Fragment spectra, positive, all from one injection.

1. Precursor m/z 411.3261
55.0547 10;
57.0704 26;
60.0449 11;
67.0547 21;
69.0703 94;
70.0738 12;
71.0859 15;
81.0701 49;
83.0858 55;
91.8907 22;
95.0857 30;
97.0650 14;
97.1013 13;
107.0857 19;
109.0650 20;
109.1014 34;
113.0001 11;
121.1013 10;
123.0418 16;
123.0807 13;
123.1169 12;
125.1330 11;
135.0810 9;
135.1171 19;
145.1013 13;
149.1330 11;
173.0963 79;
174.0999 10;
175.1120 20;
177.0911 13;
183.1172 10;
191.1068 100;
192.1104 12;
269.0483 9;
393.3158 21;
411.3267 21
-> Tentatively CC(C)C(C)C=CC(C)C1CCC2C3=C(CCC21C)C1(C)CCC(O)CC1=CC3=O or a related isomer (C28H42O2, [M+H]+). A better scan would help confirm this. Estimated probability 0.50. tR 6.9 min.
Fragment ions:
- 55.0547: C4H7+
- 57.0704: C4H9+
- 67.0547: C5H7+
- 69.0703: C5H9+
- 71.0859: C5H11+
- 81.0701: C6H9+
- 83.0858: C6H11+
- 95.0857: C7H11+
- 97.0650: C6H9O+
- 97.1013: C7H13+
- 107.0857: C8H11+
- 109.0650: C7H9O+
- 109.1014: C8H13+
- 123.0807: C8H11O+
- 123.1169: C9H15+
- 125.1330: C9H17+
- 135.0810: C9H11O+
- 145.1013: C11H13+
- 149.1330: C11H17+
- 173.0963: C12H13O+
- 175.1120: C12H15O+
- 177.0911: C11H13O2+
- 183.1172: C14H15+
- 191.1068: C12H15O2+
- 393.3158: C28H41O+
- 411.3267: C28H43O2+ precursor
Candidates, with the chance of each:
- CC(C)C(C)C=CC(C)C1CCC2C3=C(CCC21C)C1(C)CCC(O)CC1=CC3=O as [M+H]+, p=0.35
- Ergosterol peroxide, CC(C)C(C)C=CC(C)C1CCC2C1(C)CCC1C23C=CC2(CC(O)CCC12C)OO3 as [M+H-H2O]+, p=0.03
- not listed, p=0.62

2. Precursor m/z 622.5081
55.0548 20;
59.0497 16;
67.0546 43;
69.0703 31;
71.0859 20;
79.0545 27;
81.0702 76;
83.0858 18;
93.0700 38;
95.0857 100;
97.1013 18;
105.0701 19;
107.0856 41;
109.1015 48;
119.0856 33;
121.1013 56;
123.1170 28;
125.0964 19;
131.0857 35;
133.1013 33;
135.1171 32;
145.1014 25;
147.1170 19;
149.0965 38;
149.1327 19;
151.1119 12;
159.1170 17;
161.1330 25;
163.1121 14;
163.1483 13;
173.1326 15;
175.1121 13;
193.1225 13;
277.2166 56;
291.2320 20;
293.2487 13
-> Ion formula probably C37H68NO6+. Estimated probability 0.53. tR 6.9 min.
Fragment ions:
- 55.0548: C4H7+
- 59.0497: C3H7O+
- 67.0546: C5H7+
- 69.0703: C5H9+
- 71.0859: C5H11+
- 79.0545: C6H7+
- 81.0702: C6H9+
- 83.0858: C6H11+
- 93.0700: C7H9+
- 95.0857: C7H11+
- 97.1013: C7H13+
- 105.0701: C8H9+
- 107.0856: C8H11+
- 109.1015: C8H13+
- 119.0856: C9H11+
- 123.1170: C9H15+
- 125.0964: C8H13O+
- 131.0857: C10H11+
- 145.1014: C11H13+
- 147.1170: C11H15+
- 149.0965: C10H13O+
- 149.1327: C11H17+
- 151.1119: C10H15O+
- 159.1170: C12H15+
- 161.1330: C12H17+
- 163.1121: C11H15O+
- 163.1483: C12H19+
- 173.1326: C13H17+
- 175.1121: C12H15O+
- 193.1225: C12H17O2+
- 277.2166: C18H29O2+
- 291.2320: C19H31O2+
- 293.2487: C19H33O2+
Candidates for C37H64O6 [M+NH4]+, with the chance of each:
- CCCCCC1OC1CC=CCCCCCCCC(=O)OCOC(=O)CCCCCCCC=CCC1OC1CCCCC, p=0.10
- CCCCCCCCCCC(O)C1CCC(C2CCC(C3CCC(CCCCCCCCCC4=CC(C)OC4=O)O3)O2)O1, p=0.04
- Chamuvarinin, CCCCCCC1CCCC(C2CCC(C3CCC(C(O)CCCCCCCCCCCCC4=CC(C)OC4=O)O3)O2)O1, p=0.04
- CCCCCCCCCCC(O)C1CCC(C2CCC(C(O)CCCCCCCCCC=CCC3=CC(C)OC3=O)O2)O1, p=0.04
- CCCCCCCCCCCCC(O)C1CCC(C2CCC(CC=CCCCCCCC(O)CC3=CC(C)OC3=O)O2)O1, p=0.03
- not listed, p=0.75

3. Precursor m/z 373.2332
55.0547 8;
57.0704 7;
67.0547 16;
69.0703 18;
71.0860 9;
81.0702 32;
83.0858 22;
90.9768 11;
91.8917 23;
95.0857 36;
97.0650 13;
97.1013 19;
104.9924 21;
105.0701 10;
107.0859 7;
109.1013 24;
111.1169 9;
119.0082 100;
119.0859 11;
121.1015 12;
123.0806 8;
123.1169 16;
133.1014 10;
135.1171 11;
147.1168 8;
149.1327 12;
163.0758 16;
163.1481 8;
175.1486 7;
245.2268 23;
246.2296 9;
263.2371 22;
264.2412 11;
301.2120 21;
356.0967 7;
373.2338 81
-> Low-mass fragments fit 163.1481 C12H19+, 149.1327 C11H17+, 147.1168 C11H15+, 123.1169 C9H15+, 123.0806 C8H11O+, 119.0859 C9H11+, 111.1169 C8H15+, 109.1013 C8H13+, 107.0859 C8H11+, 105.0701 C8H9+, 97.1013 C7H13+, 97.0650 C6H9O+, 95.0857 C7H11+, 83.0858 C6H11+, 81.0702 C6H9+, 71.0860 C5H11+, 69.0703 C5H9+, 67.0547 C5H7+, 57.0704 C4H9+, 55.0547 C4H7+. Formula: undetermined. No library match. tR 6.9 min.

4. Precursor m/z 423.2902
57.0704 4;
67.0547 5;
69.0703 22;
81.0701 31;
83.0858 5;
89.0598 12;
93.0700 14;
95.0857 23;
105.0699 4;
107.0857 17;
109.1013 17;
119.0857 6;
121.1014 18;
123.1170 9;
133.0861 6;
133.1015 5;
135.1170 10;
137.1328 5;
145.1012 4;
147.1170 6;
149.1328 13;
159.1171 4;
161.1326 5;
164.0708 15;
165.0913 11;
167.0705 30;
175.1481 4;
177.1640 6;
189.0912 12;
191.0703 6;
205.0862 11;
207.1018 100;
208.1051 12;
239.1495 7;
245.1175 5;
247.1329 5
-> Ion formula probably C28H39O3+. Estimated probability 0.54. tR 6.9 min.
Fragment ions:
- 67.0547: C5H7+
- 69.0703: C5H9+
- 81.0701: C6H9+
- 83.0858: C6H11+
- 93.0700: C7H9+
- 95.0857: C7H11+
- 107.0857: C8H11+
- 109.1013: C8H13+
- 119.0857: C9H11+
- 123.1170: C9H15+
- 137.1328: C10H17+
- 145.1012: C11H13+
- 147.1170: C11H15+
- 149.1328: C11H17+
- 159.1171: C12H15+
- 161.1326: C12H17+
- 165.0913: C10H13O2+
- 167.0705: C9H11O3+
- 177.1640: C13H21+
- 189.0912: C12H13O2+
- 191.0703: C11H11O3+
- 205.0862: C12H13O3+
- 207.1018: C12H15O3+
- 245.1175: C15H17O3+
- 247.1329: C15H19O3+

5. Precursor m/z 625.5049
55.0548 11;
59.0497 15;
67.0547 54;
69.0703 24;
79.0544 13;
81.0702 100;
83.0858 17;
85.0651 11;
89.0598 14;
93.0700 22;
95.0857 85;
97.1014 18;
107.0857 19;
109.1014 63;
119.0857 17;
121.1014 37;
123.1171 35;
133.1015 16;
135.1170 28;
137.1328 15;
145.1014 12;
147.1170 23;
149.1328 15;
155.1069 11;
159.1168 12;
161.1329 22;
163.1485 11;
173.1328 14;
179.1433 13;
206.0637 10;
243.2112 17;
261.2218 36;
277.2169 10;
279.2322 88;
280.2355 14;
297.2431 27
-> Ion formula probably C37H69O7+. This ion alone may not settle the call. Estimated probability 0.63. tR 6.8 min.
Fragment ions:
- 55.0548: C4H7+
- 59.0497: C3H7O+
- 67.0547: C5H7+
- 69.0703: C5H9+
- 79.0544: C6H7+
- 81.0702: C6H9+
- 83.0858: C6H11+
- 85.0651: C5H9O+
- 93.0700: C7H9+
- 95.0857: C7H11+
- 97.1014: C7H13+
- 107.0857: C8H11+
- 109.1014: C8H13+
- 119.0857: C9H11+
- 123.1171: C9H15+
- 137.1328: C10H17+
- 145.1014: C11H13+
- 147.1170: C11H15+
- 149.1328: C11H17+
- 155.1069: C9H15O2+
- 159.1168: C12H15+
- 161.1329: C12H17+
- 163.1485: C12H19+
- 173.1328: C13H17+
- 179.1433: C12H19O+
- 243.2112: C18H27+
- 261.2218: C18H29O+
- 277.2169: C18H29O2+
- 279.2322: C18H31O2+
- 297.2431: C18H33O3+

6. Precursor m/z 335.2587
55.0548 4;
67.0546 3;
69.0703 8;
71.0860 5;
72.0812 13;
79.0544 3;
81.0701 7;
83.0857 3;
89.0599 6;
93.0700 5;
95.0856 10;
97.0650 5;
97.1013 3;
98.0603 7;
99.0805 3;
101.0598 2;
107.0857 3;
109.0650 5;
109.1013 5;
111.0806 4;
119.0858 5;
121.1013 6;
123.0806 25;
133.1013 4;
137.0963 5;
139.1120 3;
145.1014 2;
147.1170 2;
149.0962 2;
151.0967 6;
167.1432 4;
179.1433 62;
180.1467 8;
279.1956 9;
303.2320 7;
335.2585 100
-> Composition C21H35O3+; not identified further. A better scan would help confirm this. Estimated probability 0.93. tR 6.9 min.
Fragment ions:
- 55.0548: C4H7+
- 67.0546: C5H7+
- 69.0703: C5H9+
- 71.0860: C5H11+
- 79.0544: C6H7+
- 81.0701: C6H9+
- 83.0857: C6H11+
- 93.0700: C7H9+
- 95.0856: C7H11+
- 97.0650: C6H9O+
- 97.1013: C7H13+
- 99.0805: C6H11O+
- 107.0857: C8H11+
- 109.0650: C7H9O+
- 109.1013: C8H13+
- 111.0806: C7H11O+
- 119.0858: C9H11+
- 123.0806: C8H11O+
- 137.0963: C9H13O+
- 139.1120: C9H15O+
- 149.0962: C10H13O+
- 167.1432: C11H19O+
- 179.1433: C12H19O+
- 279.1956: C17H27O3+
- 303.2320: C20H31O2+
- 335.2585: C21H35O3+ precursor

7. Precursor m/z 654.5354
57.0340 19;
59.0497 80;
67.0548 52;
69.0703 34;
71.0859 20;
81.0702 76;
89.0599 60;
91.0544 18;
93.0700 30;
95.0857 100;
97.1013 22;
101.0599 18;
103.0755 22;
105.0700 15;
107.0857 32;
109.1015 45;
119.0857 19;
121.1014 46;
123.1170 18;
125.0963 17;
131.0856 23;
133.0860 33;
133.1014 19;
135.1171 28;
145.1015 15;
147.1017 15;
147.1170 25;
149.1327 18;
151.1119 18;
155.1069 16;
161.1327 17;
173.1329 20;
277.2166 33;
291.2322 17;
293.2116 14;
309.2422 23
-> Low-mass fragments fit 173.1329 C13H17+, 161.1327 C12H17+, 155.1069 C9H15O2+, 151.1119 C10H15O+, 149.1327 C11H17+, 147.1170 C11H15+, 147.1017 C7H15O3+, 145.1015 C11H13+, 131.0856 C10H11+, 125.0963 C8H13O+, 123.1170 C9H15+, 119.0857 C9H11+, 109.1015 C8H13+, 107.0857 C8H11+, 105.0700 C8H9+, 103.0755 C5H11O2+, 101.0599 C5H9O2+, 97.1013 C7H13+, 95.0857 C7H11+, 93.0700 C7H9+, 91.0544 C7H7+, 89.0599 C4H9O2+, 81.0702 C6H9+, 71.0859 C5H11+, 69.0703 C5H9+, 67.0548 C5H7+, 59.0497 C3H7O+, 57.0340 C3H5O+. Possible markers: 91.0544 (benzyl or tropylium), 89.0599 (polyethylene glycol unit). Formula: undetermined. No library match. tR 6.9 min.

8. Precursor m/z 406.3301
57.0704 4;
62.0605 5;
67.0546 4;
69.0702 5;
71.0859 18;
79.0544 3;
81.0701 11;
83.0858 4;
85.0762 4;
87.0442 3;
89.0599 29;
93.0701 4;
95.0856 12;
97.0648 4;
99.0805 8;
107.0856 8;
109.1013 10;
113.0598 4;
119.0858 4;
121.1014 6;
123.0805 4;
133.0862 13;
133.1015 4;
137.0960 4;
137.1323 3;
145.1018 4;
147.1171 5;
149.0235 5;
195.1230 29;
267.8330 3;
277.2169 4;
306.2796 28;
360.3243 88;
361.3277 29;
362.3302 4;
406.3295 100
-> Ion formula probably C23H45NNaO3+. Estimated probability 0.59. tR 6.9 min.
Fragment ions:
- 57.0704: C4H9+
- 62.0605: C2H8NO+
- 67.0546: C5H7+
- 69.0702: C5H9+
- 71.0859: C5H11+
- 81.0701: C6H9+
- 83.0858: C6H11+
- 93.0701: C7H9+
- 95.0856: C7H11+
- 97.0648: C6H9O+
- 99.0805: C6H11O+
- 107.0856: C8H11+
- 109.1013: C8H13+
- 119.0858: C9H11+
- 123.0805: C8H11O+
- 137.0960: C9H13O+
- 145.1018: C11H13+
- 147.1171: C11H15+
- 306.2796: C20H36NO+
- 360.3243: C22H43NNaO+
- 406.3295: C23H45NNaO3+ precursor

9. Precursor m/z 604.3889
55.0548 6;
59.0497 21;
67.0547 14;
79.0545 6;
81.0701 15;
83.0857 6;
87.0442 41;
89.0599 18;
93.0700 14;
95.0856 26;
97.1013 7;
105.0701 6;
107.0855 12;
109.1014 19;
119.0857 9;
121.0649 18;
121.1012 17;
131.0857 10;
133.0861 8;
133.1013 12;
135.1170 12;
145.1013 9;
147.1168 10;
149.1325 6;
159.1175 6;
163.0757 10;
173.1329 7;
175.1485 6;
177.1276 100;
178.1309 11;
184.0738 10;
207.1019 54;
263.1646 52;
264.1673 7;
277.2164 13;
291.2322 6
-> Low-mass fragments fit 173.1329 C13H17+, 159.1175 C12H15+, 149.1325 C11H17+, 147.1168 C11H15+, 145.1013 C11H13+, 131.0857 C10H11+, 121.0649 C8H9O+, 119.0857 C9H11+, 109.1014 C8H13+, 107.0855 C8H11+, 105.0701 C8H9+, 97.1013 C7H13+, 95.0856 C7H11+, 93.0700 C7H9+, 89.0599 C4H9O2+, 87.0442 C4H7O2+, 83.0857 C6H11+, 81.0701 C6H9+, 79.0545 C6H7+, 67.0547 C5H7+, 59.0497 C3H7O+, 55.0548 C4H7+. Possible markers: 89.0599 (polyethylene glycol unit). Ranked ion formulas (unconfirmed): C31H58NO8S+ (96% of fragment height). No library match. tR 6.8 min.

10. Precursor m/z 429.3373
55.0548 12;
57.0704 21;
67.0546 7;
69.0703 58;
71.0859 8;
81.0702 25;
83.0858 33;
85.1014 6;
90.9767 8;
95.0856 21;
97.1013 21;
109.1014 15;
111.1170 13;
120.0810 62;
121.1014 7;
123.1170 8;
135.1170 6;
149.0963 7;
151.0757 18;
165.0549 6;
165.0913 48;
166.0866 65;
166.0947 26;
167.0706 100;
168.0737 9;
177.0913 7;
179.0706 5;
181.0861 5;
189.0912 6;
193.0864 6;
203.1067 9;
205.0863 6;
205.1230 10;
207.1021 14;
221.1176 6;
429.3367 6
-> Low-mass fragments fit 167.0706 C9H11O3+, 166.0866 C9H12NO2+, 165.0913 C10H13O2+, 151.0757 C9H11O2+, 149.0963 C10H13O+, 123.1170 C9H15+, 120.0810 C8H10N+, 111.1170 C8H15+, 109.1014 C8H13+, 97.1013 C7H13+, 95.0856 C7H11+, 85.1014 C6H13+, 83.0858 C6H11+, 81.0702 C6H9+, 71.0859 C5H11+, 69.0703 C5H9+, 67.0546 C5H7+, 57.0704 C4H9+, 55.0548 C4H7+. Possible markers: 120.0810 (phenylalanine immonium). Formula: undetermined. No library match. tR 6.8 min.

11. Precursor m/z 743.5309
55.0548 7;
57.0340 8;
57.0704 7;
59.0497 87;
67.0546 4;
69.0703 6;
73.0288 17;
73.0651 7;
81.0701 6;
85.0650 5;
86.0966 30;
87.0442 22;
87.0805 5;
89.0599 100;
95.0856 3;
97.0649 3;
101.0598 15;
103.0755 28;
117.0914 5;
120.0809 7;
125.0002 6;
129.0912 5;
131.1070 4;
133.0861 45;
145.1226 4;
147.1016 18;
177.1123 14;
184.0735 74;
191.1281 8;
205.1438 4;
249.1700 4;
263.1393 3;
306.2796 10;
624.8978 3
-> Low-mass fragments fit 147.1016 C7H15O3+, 129.0912 C7H13O2+, 120.0809 C8H10N+, 103.0755 C5H11O2+, 101.0598 C5H9O2+, 89.0599 C4H9O2+, 87.0442 C4H7O2+, 86.0966 C5H12N+, 85.0650 C5H9O+, 81.0701 C6H9+, 73.0651 C4H9O+, 73.0288 C3H5O2+, 69.0703 C5H9+, 59.0497 C3H7O+, 57.0704 C4H9+, 57.0340 C3H5O+, 55.0548 C4H7+. Possible markers: 89.0599 (polyethylene glycol unit). Formula: undetermined. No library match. tR 6.9 min.

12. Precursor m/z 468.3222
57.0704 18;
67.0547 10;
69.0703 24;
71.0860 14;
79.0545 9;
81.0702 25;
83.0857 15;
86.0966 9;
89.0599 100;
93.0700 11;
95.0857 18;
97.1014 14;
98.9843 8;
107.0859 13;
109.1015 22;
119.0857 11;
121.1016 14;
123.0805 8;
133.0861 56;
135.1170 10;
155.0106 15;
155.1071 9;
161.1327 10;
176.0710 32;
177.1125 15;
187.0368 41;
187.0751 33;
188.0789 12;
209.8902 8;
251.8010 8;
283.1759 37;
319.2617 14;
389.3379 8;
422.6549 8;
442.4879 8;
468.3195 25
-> Low-mass fragments fit 161.1327 C12H17+, 155.1071 C9H15O2+, 123.0805 C8H11O+, 119.0857 C9H11+, 109.1015 C8H13+, 107.0859 C8H11+, 97.1014 C7H13+, 95.0857 C7H11+, 93.0700 C7H9+, 89.0599 C4H9O2+, 86.0966 C5H12N+, 83.0857 C6H11+, 81.0702 C6H9+, 79.0545 C6H7+, 71.0860 C5H11+, 69.0703 C5H9+, 67.0547 C5H7+, 57.0704 C4H9+. Possible markers: 89.0599 (polyethylene glycol unit). Formula: undetermined. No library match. tR 6.8 min.

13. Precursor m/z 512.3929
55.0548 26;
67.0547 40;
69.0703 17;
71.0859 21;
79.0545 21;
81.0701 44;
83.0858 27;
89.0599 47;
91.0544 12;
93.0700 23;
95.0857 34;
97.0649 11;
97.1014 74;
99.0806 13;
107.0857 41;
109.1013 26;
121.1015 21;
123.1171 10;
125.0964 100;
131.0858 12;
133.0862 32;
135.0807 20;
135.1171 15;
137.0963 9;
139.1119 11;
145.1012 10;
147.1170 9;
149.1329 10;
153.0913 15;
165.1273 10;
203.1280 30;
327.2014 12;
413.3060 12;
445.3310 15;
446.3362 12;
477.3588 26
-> Likely formula C29H50O6 ([M+NH4]+, ion C29H54NO6+). Estimated probability 0.83. tR 6.9 min.
Fragment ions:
- 55.0548: C4H7+
- 67.0547: C5H7+
- 69.0703: C5H9+
- 71.0859: C5H11+
- 79.0545: C6H7+
- 81.0701: C6H9+
- 83.0858: C6H11+
- 91.0544: C7H7+
- 93.0700: C7H9+
- 95.0857: C7H11+
- 97.0649: C6H9O+
- 97.1014: C7H13+
- 99.0806: C6H11O+
- 107.0857: C8H11+
- 109.1013: C8H13+
- 123.1171: C9H15+
- 125.0964: C8H13O+
- 131.0858: C10H11+
- 135.0807: C9H11O+
- 137.0963: C9H13O+
- 139.1119: C9H15O+
- 145.1012: C11H13+
- 147.1170: C11H15+
- 149.1329: C11H17+
- 153.0913: C9H13O2+
- 165.1273: C11H17O+
- 203.1280: C10H19O4+
- 413.3060: C27H41O3+
- 445.3310: C28H45O4+
- 477.3588: C29H49O5+

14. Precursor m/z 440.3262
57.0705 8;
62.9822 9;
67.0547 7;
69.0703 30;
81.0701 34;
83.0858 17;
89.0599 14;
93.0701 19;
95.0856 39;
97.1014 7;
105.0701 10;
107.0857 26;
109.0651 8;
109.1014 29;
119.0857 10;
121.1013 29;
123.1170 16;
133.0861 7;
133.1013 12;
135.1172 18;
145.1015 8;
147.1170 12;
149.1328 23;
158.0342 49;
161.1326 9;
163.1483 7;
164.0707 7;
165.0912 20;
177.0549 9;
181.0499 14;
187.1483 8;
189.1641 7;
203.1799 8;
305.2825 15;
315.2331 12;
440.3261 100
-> Low-mass fragments fit 163.1483 C12H19+, 161.1326 C12H17+, 149.1328 C11H17+, 147.1170 C11H15+, 145.1015 C11H13+, 123.1170 C9H15+, 119.0857 C9H11+, 109.1014 C8H13+, 109.0651 C7H9O+, 107.0857 C8H11+, 105.0701 C8H9+, 97.1014 C7H13+, 95.0856 C7H11+, 93.0701 C7H9+, 89.0599 C4H9O2+, 83.0858 C6H11+, 81.0701 C6H9+, 69.0703 C5H9+, 67.0547 C5H7+, 57.0705 C4H9+. Possible markers: 89.0599 (polyethylene glycol unit). Formula: undetermined. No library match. tR 6.9 min.

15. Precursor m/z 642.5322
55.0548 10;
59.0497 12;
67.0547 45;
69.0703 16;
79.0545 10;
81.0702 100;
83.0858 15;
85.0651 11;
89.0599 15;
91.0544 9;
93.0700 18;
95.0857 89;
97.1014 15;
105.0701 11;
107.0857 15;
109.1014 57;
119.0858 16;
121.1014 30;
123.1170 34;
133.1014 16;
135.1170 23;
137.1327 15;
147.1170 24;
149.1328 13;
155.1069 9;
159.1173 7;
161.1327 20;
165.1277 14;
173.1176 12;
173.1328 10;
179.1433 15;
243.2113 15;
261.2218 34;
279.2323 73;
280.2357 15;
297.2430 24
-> Ion formula probably C37H72NO7+. Estimated probability 0.52. tR 6.8 min.
Fragment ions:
- 55.0548: C4H7+
- 59.0497: C3H7O+
- 67.0547: C5H7+
- 69.0703: C5H9+
- 79.0545: C6H7+
- 81.0702: C6H9+
- 83.0858: C6H11+
- 85.0651: C5H9O+
- 91.0544: C7H7+
- 93.0700: C7H9+
- 95.0857: C7H11+
- 97.1014: C7H13+
- 105.0701: C8H9+
- 107.0857: C8H11+
- 109.1014: C8H13+
- 119.0858: C9H11+
- 123.1170: C9H15+
- 137.1327: C10H17+
- 147.1170: C11H15+
- 149.1328: C11H17+
- 155.1069: C9H15O2+
- 159.1173: C12H15+
- 161.1327: C12H17+
- 165.1277: C11H17O+
- 173.1176: C9H17O3+
- 173.1328: C13H17+
- 179.1433: C12H19O+
- 243.2113: C18H27+
- 261.2218: C18H29O+
- 279.2323: C18H31O2+
- 297.2430: C18H33O3+

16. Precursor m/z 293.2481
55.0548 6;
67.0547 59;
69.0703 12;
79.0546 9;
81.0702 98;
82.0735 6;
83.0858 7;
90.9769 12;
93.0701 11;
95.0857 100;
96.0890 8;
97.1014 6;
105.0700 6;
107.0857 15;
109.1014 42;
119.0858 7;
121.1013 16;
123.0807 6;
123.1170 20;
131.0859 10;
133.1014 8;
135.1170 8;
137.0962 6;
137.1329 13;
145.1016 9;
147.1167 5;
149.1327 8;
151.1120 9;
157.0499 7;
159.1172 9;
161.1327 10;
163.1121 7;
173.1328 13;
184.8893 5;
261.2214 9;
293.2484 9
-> A weak lead: FA 18:3 methyl ester, C19H32O2, [M+H]+. Estimated probability 0.84. tR 6.9 min.
Fragment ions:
- 55.0548: C4H7+
- 67.0547: C5H7+
- 69.0703: C5H9+
- 79.0546: C6H7+
- 81.0702: C6H9+
- 83.0858: C6H11+
- 93.0701: C7H9+
- 95.0857: C7H11+
- 97.1014: C7H13+
- 105.0700: C8H9+
- 107.0857: C8H11+
- 109.1014: C8H13+
- 119.0858: C9H11+
- 123.0807: C8H11O+
- 123.1170: C9H15+
- 131.0859: C10H11+
- 137.0962: C9H13O+
- 137.1329: C10H17+
- 145.1016: C11H13+
- 147.1167: C11H15+
- 149.1327: C11H17+
- 151.1120: C10H15O+
- 159.1172: C12H15+
- 161.1327: C12H17+
- 163.1121: C11H15O+
- 261.2214: C18H29O+
- 293.2484: C19H33O2+ precursor

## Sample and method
Sample origin: Mus musculus
Acquired on: Q Exactive
Material: feces
Method: C18 positive mode DDA Q Exactive
Title: Maternal Infant Mouse Antibiotics
Tags: antibiotics, milk
Repository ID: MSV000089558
